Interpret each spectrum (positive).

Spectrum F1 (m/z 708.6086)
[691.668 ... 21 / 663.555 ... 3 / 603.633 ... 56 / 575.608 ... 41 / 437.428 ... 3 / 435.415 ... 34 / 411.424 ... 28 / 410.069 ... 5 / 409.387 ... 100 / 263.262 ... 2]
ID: Composition C43H82NO6+; not identified further. This scan alone may not settle the call. Retention 3812 s.

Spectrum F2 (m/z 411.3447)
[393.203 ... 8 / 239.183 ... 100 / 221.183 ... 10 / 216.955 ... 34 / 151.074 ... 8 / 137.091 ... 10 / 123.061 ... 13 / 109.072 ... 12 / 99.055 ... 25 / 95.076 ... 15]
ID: Composition C25H47O4+; not identified further. This scan alone may not settle the call. Much of the strong signal is not assigned to this ion. Retention 3902 s.

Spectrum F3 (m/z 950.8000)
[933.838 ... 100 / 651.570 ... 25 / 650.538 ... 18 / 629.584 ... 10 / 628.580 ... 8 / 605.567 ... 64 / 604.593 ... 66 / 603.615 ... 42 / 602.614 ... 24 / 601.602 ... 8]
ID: Best ion formula, uncertain: C61H106NO6+. The selected precursor is its M+2 isotope peak. Retention 4158 s.

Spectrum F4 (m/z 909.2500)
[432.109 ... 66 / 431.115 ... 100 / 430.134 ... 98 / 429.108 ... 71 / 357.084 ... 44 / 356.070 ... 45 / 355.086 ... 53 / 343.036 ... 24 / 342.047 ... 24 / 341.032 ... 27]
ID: Likely siloxane background ion. This scan alone may not settle the call. Estimated probability 0.93. Retention 3911 s.

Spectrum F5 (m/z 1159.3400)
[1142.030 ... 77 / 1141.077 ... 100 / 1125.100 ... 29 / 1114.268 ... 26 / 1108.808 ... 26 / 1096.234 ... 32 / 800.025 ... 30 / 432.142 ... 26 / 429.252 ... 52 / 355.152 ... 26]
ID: Best ion formula, uncertain: C52H64NaO28+. Retention 4095 s.

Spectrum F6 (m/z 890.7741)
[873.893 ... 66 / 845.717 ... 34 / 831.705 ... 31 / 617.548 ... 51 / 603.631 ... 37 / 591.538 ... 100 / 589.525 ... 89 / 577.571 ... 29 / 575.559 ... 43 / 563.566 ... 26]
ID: Neutral losses: C2H7N to 845.717, C3H9N to 831.705. Retention 3920 s.

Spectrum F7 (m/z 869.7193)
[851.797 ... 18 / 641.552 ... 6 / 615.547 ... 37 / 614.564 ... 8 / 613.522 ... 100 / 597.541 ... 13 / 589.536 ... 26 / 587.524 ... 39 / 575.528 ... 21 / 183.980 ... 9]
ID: Composition C53H98NaO7+; not identified further. This scan alone may not settle the call. Retention 3864 s.

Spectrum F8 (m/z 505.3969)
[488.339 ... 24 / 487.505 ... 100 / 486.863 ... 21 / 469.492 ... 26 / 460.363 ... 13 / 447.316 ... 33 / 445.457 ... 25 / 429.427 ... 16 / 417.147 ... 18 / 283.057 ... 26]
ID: Not annotated. Retention 4327 s.

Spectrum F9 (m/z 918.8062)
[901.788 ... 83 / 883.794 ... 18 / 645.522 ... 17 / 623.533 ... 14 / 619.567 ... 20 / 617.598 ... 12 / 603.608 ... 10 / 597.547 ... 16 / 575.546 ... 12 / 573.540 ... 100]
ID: Best ion formula, uncertain: C57H108NO7+. This ion alone may not settle the call. Retention 4068 s.

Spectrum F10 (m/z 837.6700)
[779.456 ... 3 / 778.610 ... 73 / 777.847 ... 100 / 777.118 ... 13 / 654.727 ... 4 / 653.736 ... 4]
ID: Best ion formula, uncertain: C47H93N2NaO6P+. The selected precursor is its M+2 isotope peak. Retention 3742 s.

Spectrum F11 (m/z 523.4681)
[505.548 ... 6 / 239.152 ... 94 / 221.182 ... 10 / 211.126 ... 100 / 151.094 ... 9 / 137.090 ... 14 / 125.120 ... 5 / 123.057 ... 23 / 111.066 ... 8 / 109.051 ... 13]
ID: Composition C33H63O4+; not identified further. This scan alone may not settle the call. Retention 4186 s.

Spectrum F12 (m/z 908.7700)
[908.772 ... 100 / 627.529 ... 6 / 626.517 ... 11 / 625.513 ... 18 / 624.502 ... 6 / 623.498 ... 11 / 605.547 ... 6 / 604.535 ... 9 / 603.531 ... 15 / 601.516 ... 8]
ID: Best ion formula, uncertain: C57H104NaO6+. Retention 4262 s.

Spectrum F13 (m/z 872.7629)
[855.791 ... 75 / 855.172 ... 3 / 837.782 ... 10 / 603.458 ... 3 / 602.285 ... 3 / 601.553 ... 100 C40H73O3+ / 575.548 ... 60 / 574.218 ... 4 / 573.545 ... 94 / 550.596 ... 2]
ID: Composition C55H102NO6+; not identified further. This scan alone may not settle the call. Estimated probability 0.93. Retention 4134 s.

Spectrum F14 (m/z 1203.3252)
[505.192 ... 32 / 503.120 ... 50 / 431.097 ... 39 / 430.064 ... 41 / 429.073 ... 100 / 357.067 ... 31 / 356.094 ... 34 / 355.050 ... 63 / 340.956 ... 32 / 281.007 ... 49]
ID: Likely siloxane background ion. This scan alone may not settle the call. Estimated probability 0.93. Retention 4129 s.

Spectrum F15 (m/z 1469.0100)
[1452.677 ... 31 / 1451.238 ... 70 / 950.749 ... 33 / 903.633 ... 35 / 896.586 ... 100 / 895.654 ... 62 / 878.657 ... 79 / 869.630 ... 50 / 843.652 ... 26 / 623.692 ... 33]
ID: Best ion formula, uncertain: C81H148NO17P2+. Much of the strong signal is not assigned to this ion. Retention 3834 s.

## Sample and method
Species: Mus musculus
Acquired on: LTQ Orbitrap Velos
Method: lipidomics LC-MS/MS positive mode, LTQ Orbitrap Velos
Time: 4 days
Treatment: mock infection (PBS)
Material: lung
Dataset: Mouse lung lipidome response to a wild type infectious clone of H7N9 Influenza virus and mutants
Keywords: omics, lipidomics, H7N9
Accession: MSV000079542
